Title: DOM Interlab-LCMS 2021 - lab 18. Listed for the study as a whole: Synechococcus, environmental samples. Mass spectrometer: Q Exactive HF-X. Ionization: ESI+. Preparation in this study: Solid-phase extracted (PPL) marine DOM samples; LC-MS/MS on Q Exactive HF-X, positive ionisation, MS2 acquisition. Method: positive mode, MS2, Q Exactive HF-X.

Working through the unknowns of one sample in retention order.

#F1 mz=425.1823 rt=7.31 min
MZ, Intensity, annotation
59.0499, 1000, C3H7O+
117.0914, 389, C6H13O2+
273.1123, 325, C16H17O4+
287.1278, 359, C17H19O4+
315.1226, 318, C18H19O5+
347.1481, 408, C19H23O6+ (C2H6O3 lost)
375.1432, 364, C20H23O7+ (CH6O2 lost)
391.1745, 391, 
407.1703, 387, C21H27O8+ (H2O lost)
425.1776, 472, precursor
Assignment: Tentative composition C21H29O9+. (p = 0.83)

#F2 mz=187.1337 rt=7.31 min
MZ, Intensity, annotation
67.0549, 64, C5H7+
109.1015, 1000, C8H13+ (C2H6O3 lost)
110.1048, 76, 
127.1119, 85, C8H15O+ (C2H4O2 lost)
137.0962, 63, C9H13O+ (CH6O2 lost)
155.1067, 63, C9H15O2+ (CH4O lost)
159.0805, 50, 
159.1169, 38, 
173.1173, 80, C9H17O3+ (CH2 lost)
185.1325, 33, 
Assignment: Ion C10H19O3+, likely [M+H]+ of C10H18O3; structure open. (p = 0.87)

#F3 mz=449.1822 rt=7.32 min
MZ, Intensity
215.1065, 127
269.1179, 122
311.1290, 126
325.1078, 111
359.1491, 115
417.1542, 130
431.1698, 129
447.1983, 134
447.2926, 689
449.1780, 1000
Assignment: Precursor loses H2O to 431.1698, CH4O to 417.1542, C6H12O6 to 269.1179. No confident formula. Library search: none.

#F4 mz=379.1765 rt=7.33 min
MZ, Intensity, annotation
227.1067, 389, C15H15O2+
241.1220, 464, C16H17O2+
259.1331, 375, C16H19O3+
287.1275, 445, C17H19O4+ (C3H8O3 lost)
301.1431, 471, C18H21O4+ (C2H6O3 lost)
319.1519, 398, 
347.1487, 428, C19H23O6+ (CH4O lost)
361.1636, 387, C20H25O6+ (H2O lost)
377.1581, 583, 
379.1747, 1000, precursor
Assignment: Ion C20H27O7+, likely [M+H]+ of C20H26O7; structure open. (p = 0.94)

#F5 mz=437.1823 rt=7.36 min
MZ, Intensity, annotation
215.1068, 179, C14H15O2+
257.1175, 200, C16H17O3+
269.1175, 207, C17H17O3+
299.1274, 194, C18H19O4+
313.1429, 198, C19H21O4+
359.1484, 210, C20H23O6+ (C2H6O3 lost)
387.1430, 183, C21H23O7+ (CH6O2 lost)
419.1702, 232, C22H27O8+ (H2O lost)
435.1633, 303, 
437.1787, 1000, precursor
Assignment: Tentative composition C22H29O9+. (p = 0.81)

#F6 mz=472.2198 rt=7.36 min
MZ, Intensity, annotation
179.0700, 596, C10H11O3+
227.1064, 590, C15H15O2+
243.1016, 575, C15H15O3+
257.1170, 592, C16H17O3+
331.1168, 664, 
363.1439, 672, C19H23O7+
377.1590, 826, C20H25O7+ (C2H9NO3 lost)
405.1544, 1000, C21H25O8+ (CH9NO2 lost)
423.1651, 770, C21H27O9+ (CH7NO lost)
437.1814, 741, C22H29O9+ (H2O + NH3 lost)
Assignment: Tentative composition C22H34NO10+. (p = 0.54)

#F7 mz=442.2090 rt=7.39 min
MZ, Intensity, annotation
59.0499, 1000, C3H7O+
117.0914, 350, C6H13O2+
215.1071, 348, C14H15O2+
273.1125, 281, 
287.1276, 340, 
347.1465, 363, 
365.1596, 337, C19H25O7+ (C2H7NO2 lost)
375.1439, 314, C20H23O7+ (CH9NO2 lost)
393.1542, 411, C20H25O8+ (CH7NO lost)
407.1695, 335, C21H27O8+ (H2O + NH3 lost)
Assignment: Tentative composition C21H32NO9+. (p = 0.62)

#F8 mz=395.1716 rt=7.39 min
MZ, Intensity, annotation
215.1066, 337, C14H15O2+
257.1170, 385, C16H17O3+
275.1280, 296, C16H19O4+
285.1124, 295, C17H17O4+
303.1224, 320, C17H19O5+ (C3H8O3 lost)
317.1373, 428, C18H21O5+ (C2H6O3 lost)
345.1329, 333, C19H21O6+ (CH6O2 lost)
363.1427, 411, C19H23O7+ (CH4O lost)
377.1581, 352, C20H25O7+ (H2O lost)
395.1684, 1000, precursor
Assignment: Tentative composition C20H27O8+. (p = 0.90)

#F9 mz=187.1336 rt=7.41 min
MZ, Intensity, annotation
69.0705, 29, 
109.1015, 1000, C8H13+ (C2H6O3 lost)
110.1048, 72, 
127.1119, 337, C8H15O+ (C2H4O2 lost)
131.0856, 34, 
155.1067, 27, 
159.0804, 39, 
159.1169, 33, 
185.0963, 30, 
185.1325, 29, 
Assignment: Ion C10H19O3+, likely [M+H]+ of C10H18O3; structure open. (p = 0.85)

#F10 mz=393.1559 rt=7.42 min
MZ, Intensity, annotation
227.1064, 231, C15H15O2+
241.1221, 263, C16H17O2+
257.1168, 292, C16H17O3+
273.1119, 231, C16H17O4+
287.1277, 231, C17H19O4+
301.1436, 247, C18H21O4+ (C2H4O4 lost)
375.1797, 245, 
391.1733, 467, 
391.2210, 235, 
393.1526, 1000, precursor
Assignment: Tentative composition C20H25O8+. (p = 0.59)

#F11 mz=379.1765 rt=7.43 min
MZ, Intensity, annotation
199.1118, 286, C14H15O+
241.1225, 291, C16H17O2+
259.1330, 286, C16H19O3+
287.1278, 346, C17H19O4+ (C3H8O3 lost)
301.1430, 361, C18H21O4+ (C2H6O3 lost)
319.1518, 293, 
347.1479, 346, C19H23O6+ (CH4O lost)
361.1641, 295, C20H25O6+ (H2O lost)
377.1570, 395, 
379.1741, 1000, precursor
Assignment: Ion C20H27O7+, likely [M+H]+ of C20H26O7; structure open. (p = 0.95)

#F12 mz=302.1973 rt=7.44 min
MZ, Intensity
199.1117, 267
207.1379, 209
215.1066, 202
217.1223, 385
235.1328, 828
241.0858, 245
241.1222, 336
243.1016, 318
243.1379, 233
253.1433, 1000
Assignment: Ion C15H28NO5+, likely [M+NH4]+ of C15H24O5; structure open.

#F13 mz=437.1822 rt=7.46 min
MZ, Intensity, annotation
255.1379, 178, C17H19O2+
257.1171, 181, C16H17O3+
283.1324, 181, C18H19O3+
359.1480, 175, C20H23O6+ (C2H6O3 lost)
387.1434, 173, C21H23O7+ (CH6O2 lost)
403.1747, 224, 
419.1703, 220, C22H27O8+ (H2O lost)
435.1633, 350, 
435.2002, 215, 
437.1789, 1000, precursor
Assignment: Tentative composition C22H29O9+. (p = 0.88)

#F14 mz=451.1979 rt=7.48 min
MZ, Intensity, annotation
239.1064, 284, C16H15O2+
285.1122, 279, C17H17O4+
299.1272, 277, C18H19O4+
341.1377, 290, C20H21O5+
373.1647, 323, C21H25O6+ (C2H6O3 lost)
401.1592, 324, C22H25O7+ (CH6O2 lost)
417.1906, 271, 
433.1856, 324, C23H29O8+ (H2O lost)
449.1785, 675, 
451.1942, 1000, precursor
Assignment: Tentative composition C23H31O9+. (p = 0.80)

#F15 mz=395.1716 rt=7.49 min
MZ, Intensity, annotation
229.1220, 334, C15H17O2+
243.1012, 340, C15H15O3+
257.1174, 456, C16H17O3+
303.1218, 372, C17H19O5+ (C3H8O3 lost)
317.1379, 458, C18H21O5+ (C2H6O3 lost)
363.1416, 376, 
376.2479, 1000, 
377.1576, 404, 
377.2511, 348, 
395.1681, 838, precursor
Assignment: Ion C20H27O8+, likely [M+H]+ of C20H26O8; structure open. (p = 0.71)

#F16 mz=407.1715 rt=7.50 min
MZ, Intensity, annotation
269.1177, 229, C17H17O3+
287.1277, 245, C17H19O4+
301.1434, 243, C18H21O4+
313.1432, 194, C19H21O4+ (C2H6O4 lost)
315.1225, 202, C18H19O5+ (C3H8O3 lost)
329.1384, 285, C19H21O5+ (C2H6O3 lost)
375.1433, 227, C20H23O7+ (CH4O lost)
405.1537, 267, 
405.1896, 272, 
407.1687, 1000, precursor
Assignment: Ion C21H27O8+, likely [M+H]+ of C21H26O8; structure open. (p = 0.84)

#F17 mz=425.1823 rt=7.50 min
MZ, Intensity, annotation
287.1277, 770, C17H19O4+
315.1224, 887, C18H19O5+
329.1383, 764, C19H21O5+ (C2H8O4 lost)
347.1481, 830, C19H23O6+ (C2H6O3 lost)
375.1440, 1000, C20H23O7+ (CH6O2 lost)
377.1575, 854, 
391.1746, 727, 
407.1699, 826, C21H27O8+ (H2O lost)
423.1633, 799, 
425.1794, 793, precursor
Assignment: Ion C21H29O9+, likely [M+H]+ of C21H28O9; structure open. (p = 0.83)

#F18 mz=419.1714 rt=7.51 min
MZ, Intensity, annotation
227.1067, 150, C15H15O2+
281.1175, 152, C18H17O3+
283.1324, 168, C18H19O3+
299.1275, 174, C18H19O4+
327.1230, 142, C19H19O5+ (C3H8O3 lost)
359.1475, 185, C20H23O6+ (C2H4O2 lost)
387.1434, 214, C21H23O7+ (CH4O lost)
417.1532, 197, 
417.1888, 248, 
419.1683, 1000, precursor
Assignment: The ion is C22H27O8+. (p = 0.93)

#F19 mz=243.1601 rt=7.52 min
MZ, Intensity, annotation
95.0496, 624, C6H7O+
133.1013, 242, C10H13+
147.1169, 280, C11H15+ (C2H8O4 lost)
157.1013, 191, C12H13+ (CH10O4 lost)
183.0807, 186, 
183.1170, 231, 
185.0963, 228, 
193.1224, 658, C12H17O2+ (CH6O2 lost)
211.1329, 1000, C12H19O3+ (CH4O lost)
225.1486, 195, C13H21O3+ (H2O lost)
Assignment: Ion C13H23O4+, likely [M+H]+ of C13H22O4; structure open. (p = 0.89)

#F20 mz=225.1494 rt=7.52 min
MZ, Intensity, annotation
95.0496, 1000, C6H7O+
133.1013, 204, C10H13+ (C3H8O3 lost)
147.1169, 228, C11H15+ (C2H6O3 lost)
149.0961, 208, C10H13O+ (C3H8O2 lost)
151.1118, 193, C10H15O+ (C3H6O2 lost)
165.0910, 246, C10H13O2+ (C3H8O lost)
193.1224, 476, C12H17O2+ (CH4O lost)
197.0963, 271, 
223.1333, 188, 
225.1488, 296, precursor
Assignment: Ion C13H21O3+, likely [M+H]+ of C13H20O3; structure open. (p = 0.75)

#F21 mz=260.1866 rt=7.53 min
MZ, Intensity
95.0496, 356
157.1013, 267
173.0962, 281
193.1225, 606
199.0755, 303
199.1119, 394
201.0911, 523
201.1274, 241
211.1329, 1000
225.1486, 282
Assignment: Ion C13H26NO4+, likely [M+NH4]+ of C13H22O4; structure open.

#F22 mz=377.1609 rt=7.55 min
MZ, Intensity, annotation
215.1069, 238, C14H15O2+
239.1063, 241, C16H15O2+
257.1174, 299, C16H17O3+
271.1328, 289, C17H19O3+
285.1118, 241, C17H17O4+ (C3H8O3 lost)
299.1279, 270, C18H19O4+ (C2H6O3 lost)
317.1376, 356, C18H21O5+ (C2H4O2 lost)
345.1321, 303, C19H21O6+ (CH4O lost)
375.2557, 474, 
377.1587, 1000, precursor
Assignment: Ion C20H25O7+, likely [M+H]+ of C20H24O7; structure open. (p = 0.92)

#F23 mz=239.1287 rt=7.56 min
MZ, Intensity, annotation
59.0499, 638, C3H7O+
105.0339, 622, C7H5O+
163.0754, 1000, C10H11O2+ (C3H8O2 lost)
178.0864, 155, 
179.0705, 134, C10H11O3+ (C3H8O lost)
179.1067, 144, C11H15O2+ (C2H4O2 lost)
207.1017, 122, C12H15O3+ (CH4O lost)
211.1119, 124, 
237.1272, 178, 
239.1278, 175, precursor
Assignment: Ion C13H19O4+, likely [M+H]+ of C13H18O4; structure open. (p = 0.76).
Chance of each structure for C13H18O4 [M+H]+: 1-(2-hydroxypropoxy)propan-2-yl benzoate, CC(O)COCC(C)OC(=O)c1ccccc1, p=0.13; 1-(1-hydroxypropan-2-yloxy)propan-2-yl benzoate, CC(CO)OCC(C)OC(=O)c1ccccc1, p=0.09; other, p=0.78

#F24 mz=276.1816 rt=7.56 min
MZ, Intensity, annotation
111.0444, 590, C6H7O2+
149.0962, 497, C10H13O+
173.0962, 129, C12H13O+
177.0911, 172, C11H13O2+ (C2H13NO3 lost)
181.1224, 185, C11H17O2+ (C2H9NO3 lost)
195.1016, 1000, C11H15O3+ (C2H11NO2 lost)
215.1068, 232, 
217.0861, 198, 
217.1225, 170, 
227.1278, 774, C12H19O4+ (CH7NO lost)
Assignment: Tentatively dimethyl 6-oxoundecanedioate, COC(=O)CCCCC(=O)CCCCC(=O)OC or a related isomer (C13H22O5, [M+NH4]+). (p = 0.50).
Chance of each structure for C13H22O5 [M+NH4]+: dimethyl 6-oxoundecanedioate, COC(=O)CCCCC(=O)CCCCC(=O)OC, p=0.20; other, p=0.80

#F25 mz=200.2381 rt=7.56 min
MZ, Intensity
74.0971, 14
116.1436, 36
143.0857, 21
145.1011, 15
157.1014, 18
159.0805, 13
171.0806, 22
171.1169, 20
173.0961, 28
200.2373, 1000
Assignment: Tentative composition C13H30N+.

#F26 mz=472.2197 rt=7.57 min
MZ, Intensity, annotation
269.1170, 561, 
285.1121, 532, 
301.1072, 559, 
315.1220, 545, 
317.1379, 526, 
345.1329, 653, C19H21O6+
363.1426, 563, C19H23O7+
377.1592, 536, C20H25O7+ (C2H9NO3 lost)
405.1543, 719, C21H25O8+ (CH9NO2 lost)
423.1646, 1000, C21H27O9+ (CH7NO lost)
Assignment: Tentative composition C22H34NO10+. This spectrum alone may not be enough to confirm it. (p = 0.59)

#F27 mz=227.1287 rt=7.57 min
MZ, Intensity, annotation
111.0444, 1000, C6H7O2+
121.1014, 158, C9H13+
130.0864, 157, 
149.0962, 808, C10H13O+ (C2H6O3 lost)
167.0704, 116, C9H11O3+ (C3H8O lost)
169.1013, 132, 
177.0912, 174, C11H13O2+ (CH6O2 lost)
195.1016, 609, C11H15O3+ (CH4O lost)
199.1118, 169, 
225.1275, 162, 
Assignment: Ion C12H19O4+, likely [M+H]+ of C12H18O4; structure open. (p = 0.83)

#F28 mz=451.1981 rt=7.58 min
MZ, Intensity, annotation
241.1213, 237, 
341.1383, 300, C20H21O5+
357.1325, 261, C20H21O6+ (C3H10O3 lost)
401.1599, 278, C22H25O7+ (CH6O2 lost)
417.1898, 245, 
419.1704, 302, C22H27O8+ (CH4O lost)
433.1851, 236, C23H29O8+ (H2O lost)
449.1783, 572, 
449.2158, 274, 
451.1946, 1000, precursor
Assignment: Tentative composition C23H31O9+. (p = 0.78)

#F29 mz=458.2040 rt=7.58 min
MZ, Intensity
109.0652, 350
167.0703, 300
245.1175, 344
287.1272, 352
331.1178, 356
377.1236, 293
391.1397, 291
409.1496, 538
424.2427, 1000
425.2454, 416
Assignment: No confident formula. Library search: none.

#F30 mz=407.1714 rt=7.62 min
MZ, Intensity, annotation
136.0618, 323, 
241.1221, 234, C16H17O2+
269.1169, 235, C17H17O3+
287.1276, 243, C17H19O4+
329.1381, 259, C19H21O5+ (C2H6O3 lost)
347.1483, 297, C19H23O6+ (C2H4O2 lost)
375.1434, 286, C20H23O7+ (CH4O lost)
389.1593, 286, C21H25O7+ (H2O lost)
405.1873, 281, 
407.1688, 1000, precursor
Assignment: Ion C21H27O8+, likely [M+H]+ of C21H26O8; structure open. (p = 0.83)

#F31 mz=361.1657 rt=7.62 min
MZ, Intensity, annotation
215.1069, 233, C14H15O2+
227.1065, 257, C15H15O2+
241.1223, 290, C16H17O2+
243.1017, 206, C15H15O3+
255.1378, 215, C17H19O2+
269.1173, 225, C17H17O3+ (C3H8O3 lost)
283.1327, 260, C18H19O3+ (C2H6O3 lost)
301.1430, 353, C18H21O4+ (C2H4O2 lost)
329.1382, 318, C19H21O5+ (CH4O lost)
361.1638, 1000, precursor
Assignment: Ion C20H25O6+, likely [M+H]+ of C20H24O6; structure open. (p = 0.87)

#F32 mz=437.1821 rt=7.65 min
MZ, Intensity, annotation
327.1233, 192, C19H19O5+
343.1534, 197, C20H23O5+ (C2H6O4 lost)
345.1332, 186, C19H21O6+ (C3H8O3 lost)
359.1492, 209, C20H23O6+ (C2H6O3 lost)
389.1591, 229, C21H25O7+ (CH4O2 lost)
405.1544, 202, C21H25O8+ (CH4O lost)
421.1859, 184, 
435.1627, 363, 
435.1992, 261, 
437.1787, 1000, precursor
Assignment: Ion C22H29O9+, likely [M+H]+ of C22H28O9; structure open. (p = 0.83)

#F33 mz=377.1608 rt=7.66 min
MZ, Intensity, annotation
211.1120, 262, C15H15O+
257.1172, 330, C16H17O3+
271.1327, 298, C17H19O3+
285.1130, 285, C17H17O4+ (C3H8O3 lost)
299.1281, 333, C18H19O4+ (C2H6O3 lost)
301.1438, 257, C18H21O4+ (C2H4O3 lost)
317.1376, 405, C18H21O5+ (C2H4O2 lost)
345.1325, 344, C19H21O6+ (CH4O lost)
375.1781, 304, 
377.1587, 1000, precursor
Assignment: Ion C20H25O7+, likely [M+H]+ of C20H24O7; structure open. (p = 0.84)

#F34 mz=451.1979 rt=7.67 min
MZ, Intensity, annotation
299.1270, 312, C18H19O4+
341.1381, 274, C20H21O5+
373.1642, 264, C21H25O6+ (C2H6O3 lost)
401.1592, 277, C22H25O7+ (CH6O2 lost)
417.1908, 289, 
419.1692, 262, C22H27O8+ (CH4O lost)
433.1867, 285, C23H29O8+ (H2O lost)
449.1780, 557, 
449.2153, 276, 
451.1943, 1000, precursor
Assignment: Tentative composition C23H31O9+. (p = 0.81)
